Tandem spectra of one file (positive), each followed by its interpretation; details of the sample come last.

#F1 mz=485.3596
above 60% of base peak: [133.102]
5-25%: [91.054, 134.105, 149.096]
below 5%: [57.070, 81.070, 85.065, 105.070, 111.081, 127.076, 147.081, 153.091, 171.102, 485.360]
Likely formula C29H50O4 ([M+Na]+, ion C29H50NaO4+). Another ion of the same compound would help confirm this. Estimated probability 0.75. Retention 376 s.
Peaks: 91.054 C7H7+; 133.102 C10H13+; 149.096 C10H13O+; 485.360 precursor

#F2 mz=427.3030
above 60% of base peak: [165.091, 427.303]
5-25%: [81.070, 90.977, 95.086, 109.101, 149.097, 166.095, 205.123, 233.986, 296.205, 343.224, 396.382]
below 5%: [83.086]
Small ions: 165.091 C10H13O2+, 149.097 C10H13O+, 109.101 C8H13+, 95.086 C7H11+, 83.086 C6H11+, 81.070 C6H9+. Retention 375 s.

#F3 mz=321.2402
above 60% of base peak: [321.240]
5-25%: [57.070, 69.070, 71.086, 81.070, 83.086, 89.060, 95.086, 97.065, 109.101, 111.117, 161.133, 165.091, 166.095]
Likely formula C18H34O3 ([M+Na]+, ion C18H34NaO3+). Likely class: Fatty Acyls. Another ion of the same compound would help confirm this. Estimated probability 0.77. Retention 361 s.
Peaks: 57.070 C4H9+; 69.070 C5H9+; 71.086 C5H11+; 81.070 C6H9+; 83.086 C6H11+; 95.086 C7H11+; 97.065 C6H9O+; 109.101 C8H13+; 111.117 C8H15+; 161.133 C12H17+ (C6H17NaO3 lost); 321.240 precursor

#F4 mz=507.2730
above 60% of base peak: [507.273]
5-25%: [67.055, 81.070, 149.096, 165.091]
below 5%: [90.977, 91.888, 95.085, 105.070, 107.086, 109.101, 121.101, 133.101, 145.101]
[M+Na]+ of C29H40O6, probably CCCc1ccc(C2OC(C(O)CO)C3OC(c4ccc(CCC)cc4)OC(CCC)C3O2)cc1. Another ion of the same compound would help confirm this. Estimated probability 0.71. Retention 378 s.
Peaks: 67.055 C5H7+; 81.070 C6H9+; 95.085 C7H11+; 105.070 C8H9+; 107.086 C8H11+; 109.101 C8H13+; 121.101 C9H13+ (piece *c1ccc(CCC)cc1); 133.101 C10H13+; 145.101 C11H13+; 149.096 C10H13O+; 165.091 C10H13O2+; 507.273 precursor

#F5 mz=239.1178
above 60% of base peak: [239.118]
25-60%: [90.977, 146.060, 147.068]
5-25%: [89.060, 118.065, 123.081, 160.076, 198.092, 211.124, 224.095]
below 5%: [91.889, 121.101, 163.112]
Tentative composition C15H15N2O+. This spectrum alone may not be enough to confirm it. Estimated probability 0.84. Retention 386 s.
Peaks: 118.065 C8H8N+ (C7H7NO lost); 123.081 C8H11O+ (C7H4N2 lost); 146.060 C9H8NO+ (C6H7N lost); 147.068 C9H9NO+•; 160.076 C10H10NO+ (C5H5N lost); 198.092 C13H12NO+ (C2H3N lost); 211.124 C14H15N2+ (CO lost); 224.095 C14H12N2O+•; 239.118 precursor

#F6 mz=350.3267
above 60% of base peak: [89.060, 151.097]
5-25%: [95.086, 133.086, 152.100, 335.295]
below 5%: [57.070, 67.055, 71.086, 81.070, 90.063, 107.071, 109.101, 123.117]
Tentatively 2-[2-(2-tridecoxyethoxy)ethoxy]ethanol, CCCCCCCCCCCCCOCCOCCOCCO or a related isomer (C19H40O4, [M+NH4]+). Likely class: Organooxygen compounds. Estimated probability 0.50. Retention 379 s.
Peaks: 81.070 C6H9+; 95.086 C7H11+; 109.101 C8H13+; 151.097 C6H15O4+ (C13H29N lost)
Chance of each structure for C19H40O4 [M+NH4]+: 2-[2-(2-tridecoxyethoxy)ethoxy]ethanol, CCCCCCCCCCCCCOCCOCCOCCO (0.50); 2-[2-(2-tridecan-2-yloxyethoxy)ethoxy]ethanol, CCCCCCCCCCCC(C)OCCOCCOCCO (0.09); other (0.41)

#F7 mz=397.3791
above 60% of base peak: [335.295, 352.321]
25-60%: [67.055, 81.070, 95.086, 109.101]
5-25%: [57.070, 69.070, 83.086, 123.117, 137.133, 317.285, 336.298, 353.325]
Mass differences fit C2H7N to 352.321. Small ions: 137.133 C10H17+, 123.117 C9H15+, 109.101 C8H13+, 95.086 C7H11+, 83.086 C6H11+, 81.070 C6H9+, 69.070 C5H9+, 67.055 C5H7+, 57.070 C4H9+. Candidate ion formulas, none certain: C24H49N2O2+ 0.25. Retention 381 s.

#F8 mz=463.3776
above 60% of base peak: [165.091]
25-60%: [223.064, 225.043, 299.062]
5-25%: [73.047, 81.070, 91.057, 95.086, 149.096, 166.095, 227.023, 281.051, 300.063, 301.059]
Tentatively Cc1c(C)c2c(c(C)c1O)CCC(C)(CCCC(C)CCCC(C)(O)CCCC(C)(C)O)O2 or a related isomer (C29H50O4, [M+H]+). Much of the strong signal is not assigned to this ion. Retention 380 s.

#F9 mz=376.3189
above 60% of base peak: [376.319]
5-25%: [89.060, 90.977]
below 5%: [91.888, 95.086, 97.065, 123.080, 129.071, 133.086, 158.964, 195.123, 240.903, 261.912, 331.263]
Small ions: 133.086 C6H13O3+, 123.080 C8H11O+, 97.065 C6H9O+, 95.086 C7H11+, 89.060 C4H9O2+. Often a marker: 133.086 (polyethylene glycol unit), 89.060 (polyethylene glycol unit); isomers are possible. Retention 377 s.

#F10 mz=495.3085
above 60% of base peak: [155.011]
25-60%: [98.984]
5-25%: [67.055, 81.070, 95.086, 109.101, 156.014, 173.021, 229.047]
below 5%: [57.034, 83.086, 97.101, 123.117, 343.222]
Likely formula C24H47O8P ([M+H]+, ion C24H48O8P+). Likely class: Glycerophospholipids. Estimated probability 0.99. Retention 370 s.
Peaks: 67.055 C5H7+; 81.070 C6H9+; 83.086 C6H11+; 95.086 C7H11+; 97.101 C7H13+; 98.984 H4O4P+; 109.101 C8H13+; 123.117 C9H15+; 155.011 C3H8O5P+; 173.021 C3H10O6P+; 229.047 C6H14O7P+

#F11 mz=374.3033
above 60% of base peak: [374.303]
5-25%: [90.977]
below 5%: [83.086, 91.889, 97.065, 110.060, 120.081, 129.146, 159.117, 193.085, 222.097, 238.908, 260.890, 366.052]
Composition C22H41NNaO2+; not identified further. Another ion of the same compound would help confirm this. Retention 380 s.

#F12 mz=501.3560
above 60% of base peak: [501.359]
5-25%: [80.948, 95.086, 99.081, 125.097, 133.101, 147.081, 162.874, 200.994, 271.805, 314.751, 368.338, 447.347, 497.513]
Tentative composition C31H49O5+. This scan alone may not settle the call. Retention 363 s.

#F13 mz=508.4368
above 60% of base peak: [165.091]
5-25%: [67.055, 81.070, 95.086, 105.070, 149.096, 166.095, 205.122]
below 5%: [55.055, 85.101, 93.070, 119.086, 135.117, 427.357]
Tentative composition C31H58NO4+. Estimated probability 0.74. Retention 365 s.
Peaks: 55.055 C4H7+; 67.055 C5H7+; 81.070 C6H9+; 85.101 C6H13+; 93.070 C7H9+; 95.086 C7H11+; 105.070 C8H9+; 119.086 C9H11+; 135.117 C10H15+; 149.096 C10H13O+; 165.091 C10H13O2+; 205.122 C13H17O2+; 427.357 C29H47O2+ (C2H11NO2 lost)

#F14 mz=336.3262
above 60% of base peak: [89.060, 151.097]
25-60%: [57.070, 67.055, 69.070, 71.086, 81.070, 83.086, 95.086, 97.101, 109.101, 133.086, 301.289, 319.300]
Composition C22H42NO+; not identified further. This scan alone may not settle the call. Estimated probability 0.95. Retention 365 s.
Peaks: 57.070 C4H9+; 67.055 C5H7+; 69.070 C5H9+; 71.086 C5H11+; 81.070 C6H9+; 83.086 C6H11+; 95.086 C7H11+; 97.101 C7H13+; 109.101 C8H13+; 301.289 C22H37+ (H2O + NH3 lost); 319.300 C22H39O+ (NH3 lost)

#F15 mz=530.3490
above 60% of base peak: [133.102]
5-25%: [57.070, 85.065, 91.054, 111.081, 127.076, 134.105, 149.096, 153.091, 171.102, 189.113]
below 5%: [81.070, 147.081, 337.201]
Likely formula C31H44O6 ([M+NH4]+, ion C31H48NO6+). Likely class: Benzene and substituted derivatives. Estimated probability 0.89. Retention 377 s.
Peaks: 57.070 C4H9+; 85.065 C5H9O+; 91.054 C7H7+; 111.081 C7H11O+; 127.076 C7H11O2+; 133.102 C10H13+; 149.096 C10H13O+; 153.091 C9H13O2+; 171.102 C9H15O3+; 189.113 C9H17O4+

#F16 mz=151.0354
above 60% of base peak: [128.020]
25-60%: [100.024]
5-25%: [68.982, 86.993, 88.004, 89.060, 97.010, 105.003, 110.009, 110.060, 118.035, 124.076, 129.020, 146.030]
Reads as magnesium adduct ion (MgC5H7N2O2+). This scan alone may not settle the call. Estimated probability 0.77. Retention 372 s.

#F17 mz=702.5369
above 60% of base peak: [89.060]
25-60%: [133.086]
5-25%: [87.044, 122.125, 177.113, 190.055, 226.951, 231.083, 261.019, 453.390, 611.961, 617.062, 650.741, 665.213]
Tentatively CCCCCCCCCCCCCOCCOCCOCCOCCOCCOCCOCCOCCOCCOCCOCCO or a related isomer (C35H72O12, [M+NH4]+). Likely class: Organooxygen compounds. Estimated probability 0.56. Retention 369 s.
Peaks: 87.044 C4H7O2+; 89.060 C4H9O2+; 133.086 C6H13O3+; 177.113 C8H17O4+
Chance of each structure for C35H72O12 [M+NH4]+: CCCCCCCCCCCCCOCCOCCOCCOCCOCCOCCOCCOCCOCCOCCOCCO (0.56); other (0.44)

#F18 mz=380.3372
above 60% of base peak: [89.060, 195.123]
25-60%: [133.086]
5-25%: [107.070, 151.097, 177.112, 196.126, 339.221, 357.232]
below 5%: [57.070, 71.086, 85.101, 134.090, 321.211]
Tentatively 3,6,9,12-Tetraoxatetracosan-1-ol, CCCCCCCCCCCCOCCOCCOCCOCCO or a related isomer (C20H42O5, [M+NH4]+). Likely class: Organooxygen compounds. Estimated probability 0.69. Retention 361 s.
Peaks: 107.070 C4H11O3+; 151.097 C6H15O4+; 195.123 C8H19O5+ (C12H27N lost)
Chance of each structure for C20H42O5 [M+NH4]+: 3,6,9,12-Tetraoxatetracosan-1-ol, CCCCCCCCCCCCOCCOCCOCCOCCO (0.69); 2-[2-[2-(2-dodecan-2-yloxyethoxy)ethoxy]ethoxy]ethanol, CCCCCCCCCCC(C)OCCOCCOCCOCCO (0.09); 2-[2-[2-(2-dodecan-3-yloxyethoxy)ethoxy]ethoxy]ethanol, CCCCCCCCCC(CC)OCCOCCOCCOCCO (0.06); other (0.16)

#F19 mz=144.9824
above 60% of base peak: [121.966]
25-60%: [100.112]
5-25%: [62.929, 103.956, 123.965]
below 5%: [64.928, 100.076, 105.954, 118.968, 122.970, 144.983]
Likely inorganic or metal-containing ion. Estimated probability 0.80. Retention 374 s.

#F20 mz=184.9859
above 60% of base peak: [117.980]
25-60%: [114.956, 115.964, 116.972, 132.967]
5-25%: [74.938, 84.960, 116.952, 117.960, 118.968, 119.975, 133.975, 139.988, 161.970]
Likely inorganic or metal-containing ion. This scan alone may not settle the call. Estimated probability 0.78. Retention 363 s.

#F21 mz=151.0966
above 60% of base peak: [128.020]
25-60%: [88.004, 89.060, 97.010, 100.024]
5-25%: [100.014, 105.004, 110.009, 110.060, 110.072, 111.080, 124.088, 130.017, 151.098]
Composition C6H15O4+; not identified further. May be an in-source fragment. Much of the strong signal is not assigned to this ion. Retention 382 s.

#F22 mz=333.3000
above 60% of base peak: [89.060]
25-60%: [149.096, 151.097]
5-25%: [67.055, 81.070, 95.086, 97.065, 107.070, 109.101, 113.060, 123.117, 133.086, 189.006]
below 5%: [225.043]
Likely formula C19H40O4 ([M+H]+, ion C19H41O4+). Likely class: Organooxygen compounds. Estimated probability 0.78. Retention 380 s.
Peaks: 67.055 C5H7+; 81.070 C6H9+; 95.086 C7H11+; 97.065 C6H9O+; 107.070 C4H11O3+; 109.101 C8H13+; 113.060 C6H9O2+; 123.117 C9H15+; 151.097 C6H15O4+ (C13H26 lost)
Chance of each structure for C19H40O4 [M+H]+: 2-[2-(2-tridecoxyethoxy)ethoxy]ethanol, CCCCCCCCCCCCCOCCOCCOCCO (0.49); 2-[2-[2-(11-methyldodecoxy)ethoxy]ethoxy]ethanol, CC(C)CCCCCCCCCCOCCOCCOCCO (0.03); other (0.48)

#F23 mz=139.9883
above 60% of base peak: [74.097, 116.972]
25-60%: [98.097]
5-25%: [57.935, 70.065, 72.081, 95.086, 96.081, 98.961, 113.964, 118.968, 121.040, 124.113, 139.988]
Likely inorganic or metal-containing ion. Estimated probability 0.80. Retention 362 s.

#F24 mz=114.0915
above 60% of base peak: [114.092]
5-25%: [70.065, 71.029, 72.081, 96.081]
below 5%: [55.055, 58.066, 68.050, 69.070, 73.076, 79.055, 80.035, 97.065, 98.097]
Composition C6H12NO+; not identified further. Estimated probability 1.00. Retention 373 s.
Peaks: 55.055 C4H7+ (C2H5NO lost); 58.066 C3H8N+ (C3H4O lost); 68.050 C4H6N+ (C2H6O lost); 69.070 C5H9+ (CH3NO lost); 70.065 C4H8N+ (C2H4O lost); 72.081 C4H10N+ (C2H2O lost); 79.055 C6H7+ (H2O + NH3 lost); 96.081 C6H10N+ (H2O lost); 97.065 C6H9O+ (NH3 lost); 114.092 precursor

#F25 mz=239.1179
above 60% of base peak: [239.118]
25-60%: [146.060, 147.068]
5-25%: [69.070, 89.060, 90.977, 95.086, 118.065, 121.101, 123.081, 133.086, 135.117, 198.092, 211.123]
Tentative composition C15H15N2O+. This scan alone may not settle the call. Estimated probability 0.80. Retention 364 s.
Peaks: 69.070 C5H9+ (C10H6N2O lost); 95.086 C7H11+ (C8H4N2O lost); 118.065 C8H8N+ (C7H7NO lost); 123.081 C8H11O+ (C7H4N2 lost); 146.060 C9H8NO+ (C6H7N lost); 147.068 C9H9NO+•; 198.092 C13H12NO+ (C2H3N lost); 211.123 C14H15N2+ (CO lost); 239.118 precursor

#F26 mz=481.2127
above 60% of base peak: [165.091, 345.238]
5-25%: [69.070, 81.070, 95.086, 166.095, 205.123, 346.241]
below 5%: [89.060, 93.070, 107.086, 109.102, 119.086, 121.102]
Small ions: 165.091 C10H13O2+, 95.086 C7H11+, 81.070 C6H9+, 69.070 C5H9+. Retention 363 s.

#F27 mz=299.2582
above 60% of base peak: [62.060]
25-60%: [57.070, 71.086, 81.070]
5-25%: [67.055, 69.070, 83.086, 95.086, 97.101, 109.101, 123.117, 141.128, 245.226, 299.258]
Composition C18H35O3+; not identified further. Likely class: Fatty Acyls. Estimated probability 1.00. Retention 370 s.
Peaks: 57.070 C4H9+; 67.055 C5H7+; 69.070 C5H9+; 71.086 C5H11+; 81.070 C6H9+; 83.086 C6H11+; 95.086 C7H11+; 97.101 C7H13+; 109.101 C8H13+ (C10H22O3 lost); 123.117 C9H15+ (C9H20O3 lost); 141.128 C9H17O+ (C9H18O2 lost); 245.226 C18H29+ (3 H2O lost); 299.258 precursor
Chance of each structure for C18H34O3 [M+H]+: 10-Oxooctadecanoic acid, CCCCCCCCC(=O)CCCCCCCCC(=O)O (0.12); FA 18:1+1O, CCCCCCCCC1OC1CCCCCCCC(=O)O (0.07); other (0.81)

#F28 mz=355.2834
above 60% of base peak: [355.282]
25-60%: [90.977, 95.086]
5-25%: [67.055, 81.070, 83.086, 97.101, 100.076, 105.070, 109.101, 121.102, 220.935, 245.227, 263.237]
Small ions: 121.102 C9H13+, 109.101 C8H13+, 105.070 C8H9+, 100.076 C5H10NO+, 97.101 C7H13+, 95.086 C7H11+, 83.086 C6H11+, 81.070 C6H9+, 67.055 C5H7+. Retention 379 s.

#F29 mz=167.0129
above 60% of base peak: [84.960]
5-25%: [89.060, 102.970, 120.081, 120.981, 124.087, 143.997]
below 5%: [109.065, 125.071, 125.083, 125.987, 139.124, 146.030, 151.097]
Reads as calcium adduct ion (CaC5H7N2O2+). Estimated probability 0.89. Retention 371 s.
